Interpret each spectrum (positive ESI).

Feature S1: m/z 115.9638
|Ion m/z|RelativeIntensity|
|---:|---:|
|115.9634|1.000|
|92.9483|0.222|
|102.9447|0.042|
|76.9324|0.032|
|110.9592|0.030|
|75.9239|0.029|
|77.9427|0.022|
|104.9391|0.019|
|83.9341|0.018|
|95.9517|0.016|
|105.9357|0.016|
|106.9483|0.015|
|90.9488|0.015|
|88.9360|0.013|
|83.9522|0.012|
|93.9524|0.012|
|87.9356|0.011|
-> Likely inorganic or metal-containing ion. Elutes at 14.6 min.

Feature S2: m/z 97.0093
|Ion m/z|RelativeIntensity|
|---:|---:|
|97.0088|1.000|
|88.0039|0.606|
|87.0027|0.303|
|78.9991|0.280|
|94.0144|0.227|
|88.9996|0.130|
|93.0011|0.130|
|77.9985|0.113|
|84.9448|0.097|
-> Tentative composition C2H3F2O2+. Elutes at 14.7 min.

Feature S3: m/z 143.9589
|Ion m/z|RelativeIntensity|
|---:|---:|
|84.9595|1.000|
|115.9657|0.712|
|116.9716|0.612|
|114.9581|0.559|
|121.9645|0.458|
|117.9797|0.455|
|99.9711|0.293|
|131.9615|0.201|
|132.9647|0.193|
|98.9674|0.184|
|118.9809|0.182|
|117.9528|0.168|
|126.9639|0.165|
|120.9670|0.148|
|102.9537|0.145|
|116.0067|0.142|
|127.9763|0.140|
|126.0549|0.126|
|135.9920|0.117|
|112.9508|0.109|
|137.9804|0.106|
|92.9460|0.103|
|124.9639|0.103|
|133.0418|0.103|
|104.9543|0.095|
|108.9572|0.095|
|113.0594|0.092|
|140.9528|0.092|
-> Likely inorganic or metal-containing ion. Elutes at 14.7 min.

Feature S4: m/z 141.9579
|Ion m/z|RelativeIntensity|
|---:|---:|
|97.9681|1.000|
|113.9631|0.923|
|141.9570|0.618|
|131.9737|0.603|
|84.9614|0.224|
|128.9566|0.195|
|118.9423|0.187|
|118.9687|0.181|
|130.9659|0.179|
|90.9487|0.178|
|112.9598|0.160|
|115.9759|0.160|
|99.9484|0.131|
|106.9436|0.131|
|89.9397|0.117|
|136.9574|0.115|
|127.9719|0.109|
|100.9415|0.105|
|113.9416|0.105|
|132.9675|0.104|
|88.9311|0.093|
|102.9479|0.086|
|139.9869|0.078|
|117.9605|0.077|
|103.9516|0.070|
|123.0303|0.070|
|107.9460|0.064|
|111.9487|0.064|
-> Likely inorganic or metal-containing ion. Elutes at 14.7 min.

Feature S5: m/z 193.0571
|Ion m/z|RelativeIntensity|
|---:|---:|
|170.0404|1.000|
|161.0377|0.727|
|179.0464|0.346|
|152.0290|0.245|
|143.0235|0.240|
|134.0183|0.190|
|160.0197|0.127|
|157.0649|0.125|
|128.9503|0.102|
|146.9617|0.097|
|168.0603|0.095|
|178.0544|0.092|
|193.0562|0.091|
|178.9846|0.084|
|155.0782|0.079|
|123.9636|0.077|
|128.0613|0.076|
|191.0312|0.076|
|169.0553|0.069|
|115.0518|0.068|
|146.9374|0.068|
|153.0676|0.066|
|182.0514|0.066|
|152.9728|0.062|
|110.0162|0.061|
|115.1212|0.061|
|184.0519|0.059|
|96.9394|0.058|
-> Probably not a sample metabolite as such: calcium adduct ion, CaC6H17O2S+. Elutes at 14.7 min.

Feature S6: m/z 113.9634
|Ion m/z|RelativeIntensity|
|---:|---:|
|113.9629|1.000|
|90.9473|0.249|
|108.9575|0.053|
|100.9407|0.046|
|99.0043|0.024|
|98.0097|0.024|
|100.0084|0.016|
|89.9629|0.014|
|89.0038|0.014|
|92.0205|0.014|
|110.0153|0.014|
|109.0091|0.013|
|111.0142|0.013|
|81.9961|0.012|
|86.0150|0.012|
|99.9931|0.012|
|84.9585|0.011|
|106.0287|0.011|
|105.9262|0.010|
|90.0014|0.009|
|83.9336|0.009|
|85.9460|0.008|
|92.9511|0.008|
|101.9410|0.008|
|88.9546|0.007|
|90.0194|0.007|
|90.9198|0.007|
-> Likely inorganic or metal-containing ion. Elutes at 14.7 min.

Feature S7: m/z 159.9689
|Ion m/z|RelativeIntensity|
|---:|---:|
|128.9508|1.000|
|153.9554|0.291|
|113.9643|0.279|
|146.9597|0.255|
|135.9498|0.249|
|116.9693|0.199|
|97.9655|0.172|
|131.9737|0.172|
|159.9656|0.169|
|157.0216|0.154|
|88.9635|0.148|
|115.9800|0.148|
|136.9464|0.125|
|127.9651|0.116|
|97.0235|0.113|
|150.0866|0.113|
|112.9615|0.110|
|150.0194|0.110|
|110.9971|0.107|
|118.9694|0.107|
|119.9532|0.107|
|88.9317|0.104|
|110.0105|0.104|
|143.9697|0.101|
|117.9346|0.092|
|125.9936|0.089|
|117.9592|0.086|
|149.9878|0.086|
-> Likely inorganic or metal-containing ion. Elutes at 14.7 min.

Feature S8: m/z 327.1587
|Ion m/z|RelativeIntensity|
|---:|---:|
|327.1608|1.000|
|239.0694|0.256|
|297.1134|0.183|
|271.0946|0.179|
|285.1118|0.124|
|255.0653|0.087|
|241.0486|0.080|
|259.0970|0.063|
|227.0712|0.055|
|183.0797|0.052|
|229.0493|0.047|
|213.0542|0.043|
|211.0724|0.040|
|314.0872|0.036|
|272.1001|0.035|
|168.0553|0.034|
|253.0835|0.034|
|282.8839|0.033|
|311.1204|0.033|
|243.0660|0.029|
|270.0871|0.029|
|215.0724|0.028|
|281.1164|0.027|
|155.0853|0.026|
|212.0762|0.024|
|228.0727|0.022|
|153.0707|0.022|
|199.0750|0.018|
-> Precursor loses C3H6 to 285.1118, C2H6O to 281.1164, C5H8 to 259.0970. By mass alone: 168.0553 C10H6N3+, 155.0853 C12H11+. Formula: undetermined. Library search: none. Elutes at 14.8 min.

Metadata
Source: Citrus sinensis
Acquired on: maXis 4G
Study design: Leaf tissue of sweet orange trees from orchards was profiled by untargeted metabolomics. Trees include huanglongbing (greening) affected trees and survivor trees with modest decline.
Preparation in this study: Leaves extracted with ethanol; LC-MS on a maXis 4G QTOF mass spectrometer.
Extract: ethanol
Method: maXis 4G LC-MS
Material: leaf
Dataset: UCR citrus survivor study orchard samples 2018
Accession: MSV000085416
